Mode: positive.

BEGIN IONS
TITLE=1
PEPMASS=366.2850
57.0703 19 C4H9+
67.0545 8 C5H7+
69.0701 10 C5H9+
71.0493 12 C4H7O+
71.0857 40 C5H11+
73.0285 79 C3H5O2+
81.0693 10 C6H9+
85.1000 20 C6H13+
89.0578 66
95.0821 8
99.0761 9
120.0782 100
133.0850 24 C6H13O3+
177.1121 9
180.1019 47
195.1228 27
307.2631 16
321.2635 17
END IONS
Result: Best ion formula, uncertain: C18H40NO6+. Retention 17.2 min.

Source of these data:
Sample origin: Caenorhabditis elegans
Acquired on: Q Exactive HF
Study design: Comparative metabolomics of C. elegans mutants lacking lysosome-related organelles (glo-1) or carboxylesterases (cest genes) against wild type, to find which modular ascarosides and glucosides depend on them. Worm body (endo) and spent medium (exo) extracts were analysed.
Material: worm body (endo-metabolome)
Genotype: cest-33 mutant
Method: positive ion mode
Dataset: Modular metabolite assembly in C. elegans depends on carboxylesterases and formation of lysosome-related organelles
